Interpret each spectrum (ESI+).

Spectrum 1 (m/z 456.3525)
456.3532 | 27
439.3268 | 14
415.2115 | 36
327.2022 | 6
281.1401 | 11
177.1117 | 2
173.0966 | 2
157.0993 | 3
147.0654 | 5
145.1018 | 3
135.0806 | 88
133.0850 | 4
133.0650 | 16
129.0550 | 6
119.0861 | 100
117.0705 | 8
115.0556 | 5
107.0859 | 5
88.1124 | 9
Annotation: Fragments with one fitting formula: 135.0806 C9H11O+, 129.0550 C6H9O3+, 119.0861 C9H11+, 117.0705 C9H9+, 107.0859 C8H11+, 88.1124 C5H14N+. Retention 0.7 min.

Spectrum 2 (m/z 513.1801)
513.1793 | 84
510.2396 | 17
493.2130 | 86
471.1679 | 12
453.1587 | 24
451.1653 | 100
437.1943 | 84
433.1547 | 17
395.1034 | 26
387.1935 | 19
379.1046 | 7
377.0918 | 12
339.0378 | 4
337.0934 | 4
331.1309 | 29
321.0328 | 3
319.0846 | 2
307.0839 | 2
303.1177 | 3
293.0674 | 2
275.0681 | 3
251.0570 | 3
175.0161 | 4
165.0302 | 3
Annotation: Precursor loses C2H2O to 471.1679, C2H4O2 to 453.1587. Retention 0.8 min.

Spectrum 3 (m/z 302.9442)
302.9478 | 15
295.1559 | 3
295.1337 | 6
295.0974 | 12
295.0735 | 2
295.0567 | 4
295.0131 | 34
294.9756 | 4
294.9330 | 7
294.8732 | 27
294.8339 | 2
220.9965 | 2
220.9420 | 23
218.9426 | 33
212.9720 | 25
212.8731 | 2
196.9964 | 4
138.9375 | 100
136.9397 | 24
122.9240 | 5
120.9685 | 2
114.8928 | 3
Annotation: Likely inorganic or metal-containing ion. Retention 0.4 min.

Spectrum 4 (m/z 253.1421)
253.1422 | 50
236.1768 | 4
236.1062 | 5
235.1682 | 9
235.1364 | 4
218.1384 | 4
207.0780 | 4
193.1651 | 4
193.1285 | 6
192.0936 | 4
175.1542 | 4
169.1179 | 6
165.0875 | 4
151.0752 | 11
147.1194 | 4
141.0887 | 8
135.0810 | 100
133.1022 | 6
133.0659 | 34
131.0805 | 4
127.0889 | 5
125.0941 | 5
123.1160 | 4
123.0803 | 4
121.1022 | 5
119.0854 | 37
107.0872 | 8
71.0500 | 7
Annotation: Ion formula probably C12H22NaO4+. Retention 0.5 min.
Peaks: 253.1422: precursor; 151.0752: C9H11O2+; 141.0887: C6H14NaO2+; 135.0810: C9H11O+; 125.0941: C6H14NaO+; 123.0803: C8H11O+; 119.0854: C9H11+; 71.0500: C4H7O+

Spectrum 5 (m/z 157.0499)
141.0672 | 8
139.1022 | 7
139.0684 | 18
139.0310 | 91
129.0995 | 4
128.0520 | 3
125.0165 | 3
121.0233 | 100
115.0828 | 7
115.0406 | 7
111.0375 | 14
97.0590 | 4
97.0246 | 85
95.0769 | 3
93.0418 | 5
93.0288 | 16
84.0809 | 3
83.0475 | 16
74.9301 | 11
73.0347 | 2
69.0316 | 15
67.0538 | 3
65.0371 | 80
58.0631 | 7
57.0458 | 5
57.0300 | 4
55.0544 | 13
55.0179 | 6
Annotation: Ion formula probably C7H9O4+. This spectrum alone may not be enough to confirm it. Retention 0.4 min.

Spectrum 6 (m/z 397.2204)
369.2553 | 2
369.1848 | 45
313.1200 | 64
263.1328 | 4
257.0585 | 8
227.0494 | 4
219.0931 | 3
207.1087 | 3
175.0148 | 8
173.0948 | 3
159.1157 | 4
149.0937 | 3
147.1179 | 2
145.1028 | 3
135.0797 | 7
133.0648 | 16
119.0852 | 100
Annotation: Ion formula probably C19H34NaO7+. This spectrum alone may not be enough to confirm it. Retention 0.9 min.
Peaks: 135.0797: C9H11O+; 133.0648: C9H9O+; 119.0852: C9H11+

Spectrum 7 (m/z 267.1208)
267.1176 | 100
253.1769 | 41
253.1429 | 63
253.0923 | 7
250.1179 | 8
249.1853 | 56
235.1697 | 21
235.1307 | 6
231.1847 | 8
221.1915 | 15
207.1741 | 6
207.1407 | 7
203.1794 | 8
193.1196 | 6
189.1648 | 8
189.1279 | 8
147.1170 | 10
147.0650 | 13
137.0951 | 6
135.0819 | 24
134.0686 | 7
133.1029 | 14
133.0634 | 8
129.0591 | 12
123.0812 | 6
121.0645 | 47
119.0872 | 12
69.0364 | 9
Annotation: Fragments with one fitting formula: 123.0812 C8H11O+. Retention 0.5 min.

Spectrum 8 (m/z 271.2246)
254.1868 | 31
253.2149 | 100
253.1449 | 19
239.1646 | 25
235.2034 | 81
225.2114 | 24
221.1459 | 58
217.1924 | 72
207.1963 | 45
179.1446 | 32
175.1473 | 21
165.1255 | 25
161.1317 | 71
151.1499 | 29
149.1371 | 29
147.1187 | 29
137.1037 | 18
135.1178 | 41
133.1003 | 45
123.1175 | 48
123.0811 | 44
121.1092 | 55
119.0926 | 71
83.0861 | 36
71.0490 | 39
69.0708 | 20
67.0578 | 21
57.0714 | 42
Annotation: Precursor loses 2 H2O to 235.2034, 3 H2O to 217.1924. Retention 0.7 min.

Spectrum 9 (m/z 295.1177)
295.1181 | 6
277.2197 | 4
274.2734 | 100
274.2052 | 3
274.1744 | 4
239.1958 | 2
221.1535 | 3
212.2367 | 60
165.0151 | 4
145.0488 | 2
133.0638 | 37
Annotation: Ion formula probably C15H19O6+. A better scan would help confirm this. Much of the strong signal is not assigned to this ion. Retention 0.8 min.

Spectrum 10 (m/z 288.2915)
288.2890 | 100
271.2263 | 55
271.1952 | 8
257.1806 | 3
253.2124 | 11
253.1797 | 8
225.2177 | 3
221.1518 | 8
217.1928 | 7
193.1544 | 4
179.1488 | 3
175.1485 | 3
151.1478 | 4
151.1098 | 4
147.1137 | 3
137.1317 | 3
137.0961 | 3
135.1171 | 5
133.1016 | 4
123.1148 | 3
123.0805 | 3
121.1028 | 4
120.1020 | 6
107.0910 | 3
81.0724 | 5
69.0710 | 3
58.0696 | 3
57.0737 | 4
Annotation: Fragments with one fitting formula: 120.1020 C5H14NO2+. Retention 0.6 min.

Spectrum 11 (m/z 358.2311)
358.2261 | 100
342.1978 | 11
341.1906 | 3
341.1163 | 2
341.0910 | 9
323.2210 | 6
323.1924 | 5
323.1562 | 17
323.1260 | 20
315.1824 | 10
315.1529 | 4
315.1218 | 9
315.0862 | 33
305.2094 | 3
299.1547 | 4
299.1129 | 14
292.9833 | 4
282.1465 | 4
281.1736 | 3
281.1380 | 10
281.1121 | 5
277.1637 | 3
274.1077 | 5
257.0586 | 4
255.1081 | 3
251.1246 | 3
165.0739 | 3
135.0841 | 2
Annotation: Precursor loses H2O + NH3 to 323.1924. Retention 0.5 min.

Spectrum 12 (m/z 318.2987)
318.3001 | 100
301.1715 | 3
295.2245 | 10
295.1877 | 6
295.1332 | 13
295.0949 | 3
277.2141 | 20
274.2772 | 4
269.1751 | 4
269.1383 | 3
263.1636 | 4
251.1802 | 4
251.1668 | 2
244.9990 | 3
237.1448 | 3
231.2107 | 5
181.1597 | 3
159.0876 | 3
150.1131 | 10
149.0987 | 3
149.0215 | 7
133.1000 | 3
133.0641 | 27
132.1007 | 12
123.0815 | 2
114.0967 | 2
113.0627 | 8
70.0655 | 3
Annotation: Fragments with one fitting formula: 70.0655 C4H8N+. Retention 0.6 min.

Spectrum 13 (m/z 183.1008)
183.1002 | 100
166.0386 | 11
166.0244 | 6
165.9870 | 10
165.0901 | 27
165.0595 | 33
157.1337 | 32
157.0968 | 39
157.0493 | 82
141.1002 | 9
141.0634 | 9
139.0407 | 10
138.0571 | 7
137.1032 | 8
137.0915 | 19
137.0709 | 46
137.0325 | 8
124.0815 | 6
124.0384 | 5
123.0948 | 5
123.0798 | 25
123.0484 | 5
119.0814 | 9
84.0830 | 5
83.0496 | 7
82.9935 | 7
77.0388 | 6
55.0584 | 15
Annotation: Ion formula probably C10H15O3+. This spectrum alone may not be enough to confirm it. Retention 0.4 min.

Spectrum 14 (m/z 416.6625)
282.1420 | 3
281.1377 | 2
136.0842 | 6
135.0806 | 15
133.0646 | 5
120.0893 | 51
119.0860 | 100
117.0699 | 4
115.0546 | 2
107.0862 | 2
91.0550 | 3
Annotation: Fragments with one fitting formula: 135.0806 C9H11O+, 119.0860 C9H11+. Retention 0.7 min.

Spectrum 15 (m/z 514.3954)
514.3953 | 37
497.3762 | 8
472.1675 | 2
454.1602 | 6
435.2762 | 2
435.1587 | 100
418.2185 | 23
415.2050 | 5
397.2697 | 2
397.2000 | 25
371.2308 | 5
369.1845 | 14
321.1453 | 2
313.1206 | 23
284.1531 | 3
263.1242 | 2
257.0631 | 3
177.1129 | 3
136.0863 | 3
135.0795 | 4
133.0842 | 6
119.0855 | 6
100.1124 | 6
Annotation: Fragments with one fitting formula: 119.0855 C9H11+, 100.1124 C6H14N+. Retention 0.9 min.

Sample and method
Sample metadata: run type: pooled QC
Project: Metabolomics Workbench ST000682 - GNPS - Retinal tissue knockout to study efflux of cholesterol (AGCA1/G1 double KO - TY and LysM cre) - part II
